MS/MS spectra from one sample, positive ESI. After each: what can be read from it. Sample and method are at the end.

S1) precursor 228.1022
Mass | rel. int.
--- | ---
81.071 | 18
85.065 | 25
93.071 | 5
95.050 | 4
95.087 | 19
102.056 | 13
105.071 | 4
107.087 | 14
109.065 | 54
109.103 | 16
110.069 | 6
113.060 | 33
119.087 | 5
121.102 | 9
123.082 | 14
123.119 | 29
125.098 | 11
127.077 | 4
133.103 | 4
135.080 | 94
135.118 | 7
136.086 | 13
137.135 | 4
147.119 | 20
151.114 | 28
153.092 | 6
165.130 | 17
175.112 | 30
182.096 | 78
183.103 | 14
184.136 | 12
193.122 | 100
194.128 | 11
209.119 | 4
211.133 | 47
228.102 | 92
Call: Ion formula probably C14H14NO2+. This scan alone may not settle the call. Eluted at 195 s.

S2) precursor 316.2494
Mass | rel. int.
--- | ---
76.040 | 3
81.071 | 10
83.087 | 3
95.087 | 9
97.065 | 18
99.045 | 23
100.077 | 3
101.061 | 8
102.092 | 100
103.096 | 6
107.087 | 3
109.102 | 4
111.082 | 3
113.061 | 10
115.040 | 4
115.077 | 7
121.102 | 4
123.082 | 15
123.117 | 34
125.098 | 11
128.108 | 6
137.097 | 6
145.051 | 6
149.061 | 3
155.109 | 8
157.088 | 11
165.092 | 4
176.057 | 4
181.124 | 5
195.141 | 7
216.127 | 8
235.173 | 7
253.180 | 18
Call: Ion formula probably C17H34NO4+. Estimated probability 0.65. Eluted at 209 s.
Peaks:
253.180 = C15H25O3+
137.097 = C9H13O+
99.045 = C5H7O2+
97.065 = C6H9O+

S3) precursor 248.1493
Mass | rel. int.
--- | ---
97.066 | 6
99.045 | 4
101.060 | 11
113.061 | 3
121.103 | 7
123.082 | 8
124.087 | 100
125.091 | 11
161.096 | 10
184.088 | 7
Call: Ion formula probably C11H22NO5+. Another ion of the same compound would help confirm this. Eluted at 210 s.

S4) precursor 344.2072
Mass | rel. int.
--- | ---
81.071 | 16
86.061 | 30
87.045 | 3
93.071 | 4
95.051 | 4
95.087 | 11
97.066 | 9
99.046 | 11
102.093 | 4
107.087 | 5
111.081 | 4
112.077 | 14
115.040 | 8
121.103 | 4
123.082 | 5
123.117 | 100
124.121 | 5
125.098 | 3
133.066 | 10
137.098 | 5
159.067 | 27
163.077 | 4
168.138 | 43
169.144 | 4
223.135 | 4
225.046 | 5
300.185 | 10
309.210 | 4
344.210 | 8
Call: Ion formula probably C17H30NO6+. Another ion of the same compound would help confirm this. Estimated probability 0.52. Eluted at 222 s.
Peaks:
344.210 = C17H30NO6+ (precursor)
168.138 = C10H18NO+
159.067 = C10H9NO+•
115.040 = C5H7O3+
97.066 = C6H9O+
86.061 = C4H8NO+

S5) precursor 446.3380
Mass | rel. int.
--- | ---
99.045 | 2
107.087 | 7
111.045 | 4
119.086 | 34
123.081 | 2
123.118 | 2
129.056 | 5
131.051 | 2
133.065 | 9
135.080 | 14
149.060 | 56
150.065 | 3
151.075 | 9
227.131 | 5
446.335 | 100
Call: Candidate ion formulas, none certain: C26H44N3O3+, score 0.35. Small ions: 135.080 C9H11O+, 119.086 C9H11+. Eluted at 228 s.

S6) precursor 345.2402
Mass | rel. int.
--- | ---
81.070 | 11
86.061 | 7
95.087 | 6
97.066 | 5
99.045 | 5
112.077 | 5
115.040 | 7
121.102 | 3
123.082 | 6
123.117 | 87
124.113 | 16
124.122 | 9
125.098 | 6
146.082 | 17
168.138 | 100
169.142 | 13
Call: Small ions: 146.082 C6H12NO3+, 81.070 C6H9+. Eluted at 234 s.

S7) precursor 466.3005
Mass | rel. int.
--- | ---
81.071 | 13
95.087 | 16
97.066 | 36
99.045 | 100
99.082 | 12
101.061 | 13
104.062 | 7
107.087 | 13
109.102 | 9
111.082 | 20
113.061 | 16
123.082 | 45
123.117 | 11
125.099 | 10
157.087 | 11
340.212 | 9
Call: Small ions: 109.102 C8H13+, 99.045 C5H7O2+. Eluted at 242 s.

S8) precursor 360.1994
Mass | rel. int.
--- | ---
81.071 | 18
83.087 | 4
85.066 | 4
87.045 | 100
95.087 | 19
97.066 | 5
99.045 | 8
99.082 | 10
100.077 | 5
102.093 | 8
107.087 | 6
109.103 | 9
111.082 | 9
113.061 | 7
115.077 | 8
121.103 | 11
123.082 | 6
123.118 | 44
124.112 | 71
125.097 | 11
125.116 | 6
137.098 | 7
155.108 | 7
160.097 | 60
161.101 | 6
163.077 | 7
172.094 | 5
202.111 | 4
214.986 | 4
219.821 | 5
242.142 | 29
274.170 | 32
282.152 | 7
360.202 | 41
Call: Small ions: 160.097 C7H14NO3+, 124.112 C8H14N+, 87.045 C4H7O2+. Eluted at 243 s.

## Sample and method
Listed for the study as a whole: Homo sapiens, environmental samples
MS platform: Orbitrap (Q-Exactive)
Study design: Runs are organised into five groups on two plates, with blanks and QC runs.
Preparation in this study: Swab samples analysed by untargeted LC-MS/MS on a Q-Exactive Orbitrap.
Sample metadata: material: swab
Repository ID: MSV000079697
